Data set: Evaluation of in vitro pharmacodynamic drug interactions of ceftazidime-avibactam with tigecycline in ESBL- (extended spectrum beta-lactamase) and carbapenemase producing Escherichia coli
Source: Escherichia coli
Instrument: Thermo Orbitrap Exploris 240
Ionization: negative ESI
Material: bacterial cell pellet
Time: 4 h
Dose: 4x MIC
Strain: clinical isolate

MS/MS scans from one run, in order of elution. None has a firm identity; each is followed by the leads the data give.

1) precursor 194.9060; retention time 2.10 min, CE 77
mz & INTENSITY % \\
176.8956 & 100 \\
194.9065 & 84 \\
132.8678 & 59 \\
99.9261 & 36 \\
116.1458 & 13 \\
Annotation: Likely inorganic or metal-containing ion. A better scan would help confirm this.

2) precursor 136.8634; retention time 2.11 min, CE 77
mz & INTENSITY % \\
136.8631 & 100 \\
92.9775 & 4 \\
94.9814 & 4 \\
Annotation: Likely inorganic or metal-containing ion. A better scan would help confirm this. The spectrum may be mixed.

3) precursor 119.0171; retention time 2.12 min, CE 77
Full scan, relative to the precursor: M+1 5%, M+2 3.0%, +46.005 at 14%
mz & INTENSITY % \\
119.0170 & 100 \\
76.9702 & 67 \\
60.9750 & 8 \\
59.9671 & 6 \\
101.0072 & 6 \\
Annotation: Ion formula probably C4H7O2S-. Class: Sulfonyls.
Peaks:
m/z 60.9750 CHOS- loss of C3H6O
m/z 76.9702 CHO2S- loss of C3H6
m/z 101.0072 C4H5OS- loss of H2O
m/z 119.0170 C4H7O2S- (precursor)

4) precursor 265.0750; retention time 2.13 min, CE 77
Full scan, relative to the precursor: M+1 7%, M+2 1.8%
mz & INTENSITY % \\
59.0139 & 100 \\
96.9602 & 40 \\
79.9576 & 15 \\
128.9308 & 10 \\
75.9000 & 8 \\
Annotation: Ion C10H17O6S-, likely [M-H]- of C10H18O6S; structure open. A better scan would help confirm this.
Peaks:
m/z 59.0139 C2H3O2-
m/z 96.9602 HO4S-

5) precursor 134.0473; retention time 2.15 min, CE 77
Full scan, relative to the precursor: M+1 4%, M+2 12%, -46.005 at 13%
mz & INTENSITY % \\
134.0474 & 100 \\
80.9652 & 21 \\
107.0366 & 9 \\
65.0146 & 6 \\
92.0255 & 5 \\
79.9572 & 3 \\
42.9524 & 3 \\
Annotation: Ion formula C5H4N5-; adduct and structure open.

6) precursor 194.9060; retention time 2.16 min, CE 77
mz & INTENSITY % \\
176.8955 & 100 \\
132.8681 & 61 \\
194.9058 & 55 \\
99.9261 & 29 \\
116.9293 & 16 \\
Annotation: Likely inorganic or metal-containing ion. A better scan would help confirm this.

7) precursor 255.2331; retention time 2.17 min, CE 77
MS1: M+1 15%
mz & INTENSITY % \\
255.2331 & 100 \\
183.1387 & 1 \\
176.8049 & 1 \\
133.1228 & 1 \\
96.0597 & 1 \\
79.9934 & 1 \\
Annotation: Ion formula C16H31O2-; adduct and structure open. Possibly formed in the source.

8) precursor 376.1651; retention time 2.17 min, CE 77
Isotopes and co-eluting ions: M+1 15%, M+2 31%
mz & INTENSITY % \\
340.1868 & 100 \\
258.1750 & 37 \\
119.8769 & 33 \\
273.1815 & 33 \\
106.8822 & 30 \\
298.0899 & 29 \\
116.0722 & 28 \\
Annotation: Ion formula C16H27ClN3O5-; adduct and structure open. This ion alone may not settle the call.

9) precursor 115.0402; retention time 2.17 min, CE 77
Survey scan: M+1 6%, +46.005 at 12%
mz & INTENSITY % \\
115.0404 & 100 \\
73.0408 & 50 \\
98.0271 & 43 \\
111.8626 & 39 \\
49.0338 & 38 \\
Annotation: Ion formula C5H7O3-; adduct and structure open.

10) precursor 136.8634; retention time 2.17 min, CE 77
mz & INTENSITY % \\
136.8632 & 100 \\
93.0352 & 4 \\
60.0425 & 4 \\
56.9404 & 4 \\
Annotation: Likely inorganic or metal-containing ion. A better scan would help confirm this. The spectrum may be mixed.

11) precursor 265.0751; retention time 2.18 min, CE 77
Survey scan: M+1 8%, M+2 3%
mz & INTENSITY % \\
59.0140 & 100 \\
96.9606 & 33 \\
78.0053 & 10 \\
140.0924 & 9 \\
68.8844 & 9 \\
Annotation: Ion C10H17O6S-, likely [M-H]- of C10H18O6S; structure open.
Peaks:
m/z 59.0140 C2H3O2-
m/z 96.9606 HO4S-

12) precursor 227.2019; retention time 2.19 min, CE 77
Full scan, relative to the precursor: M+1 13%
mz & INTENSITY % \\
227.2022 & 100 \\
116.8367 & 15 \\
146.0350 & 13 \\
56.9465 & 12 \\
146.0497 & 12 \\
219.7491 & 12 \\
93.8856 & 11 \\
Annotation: Ion formula probably C14H27O2-. Possibly formed in the source.

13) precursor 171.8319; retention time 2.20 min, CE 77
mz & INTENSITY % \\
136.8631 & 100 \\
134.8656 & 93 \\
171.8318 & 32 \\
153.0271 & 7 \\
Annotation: Likely inorganic or metal-containing ion. A better scan would help confirm this.

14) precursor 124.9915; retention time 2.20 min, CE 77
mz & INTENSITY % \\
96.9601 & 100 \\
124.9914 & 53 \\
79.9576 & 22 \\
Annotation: [M-H]- of C2H6O4S, probably Ethyl sulfate, CCOS(=O)(=O)O. Class: Organic sulfuric acids and derivatives.
Possible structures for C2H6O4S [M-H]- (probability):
Ethyl sulfate, CCOS(=O)(=O)O: 80%
none of these: 20%
Peaks:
m/z 96.9601 HO4S- hydrogen sulfate
m/z 124.9914 C2H5O4S- (precursor)

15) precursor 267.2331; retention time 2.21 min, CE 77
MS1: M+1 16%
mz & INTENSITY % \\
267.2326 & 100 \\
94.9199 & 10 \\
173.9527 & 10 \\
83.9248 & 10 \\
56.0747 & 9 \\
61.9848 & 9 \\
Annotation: Ion formula probably C17H31O2-.

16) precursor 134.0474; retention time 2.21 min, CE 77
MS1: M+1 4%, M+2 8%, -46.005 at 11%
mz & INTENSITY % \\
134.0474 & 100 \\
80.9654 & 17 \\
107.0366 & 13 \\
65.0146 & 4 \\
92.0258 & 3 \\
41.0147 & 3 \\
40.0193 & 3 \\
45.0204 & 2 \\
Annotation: Ion formula C5H4N5-; adduct and structure open.
Peaks:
m/z 40.0193 C2H2N- loss of C3H2N4
m/z 65.0146 C3HN2- loss of C2H3N3
m/z 92.0258 C4H2N3- loss of CH2N2
m/z 107.0366 C4H3N4- loss of HCN
m/z 134.0474 C5H4N5- (precursor)

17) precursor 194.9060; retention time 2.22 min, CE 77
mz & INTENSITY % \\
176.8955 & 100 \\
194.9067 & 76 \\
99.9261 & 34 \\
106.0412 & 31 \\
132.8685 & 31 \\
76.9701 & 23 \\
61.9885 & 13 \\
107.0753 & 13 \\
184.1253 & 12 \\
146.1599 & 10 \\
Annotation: Likely inorganic or metal-containing ion.

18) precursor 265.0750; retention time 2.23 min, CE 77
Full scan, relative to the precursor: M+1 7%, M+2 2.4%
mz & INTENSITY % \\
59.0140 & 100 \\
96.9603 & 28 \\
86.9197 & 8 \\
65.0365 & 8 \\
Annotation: Ion formula probably C10H17O6S-.
Peaks:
m/z 59.0140 C2H3O2-
m/z 96.9603 HO4S-

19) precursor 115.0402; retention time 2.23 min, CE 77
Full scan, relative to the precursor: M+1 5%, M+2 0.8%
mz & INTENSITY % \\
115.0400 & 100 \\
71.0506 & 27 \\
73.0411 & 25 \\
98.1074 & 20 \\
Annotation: Ion C5H7O3-, likely [M-H]- of C5H8O3; structure open.
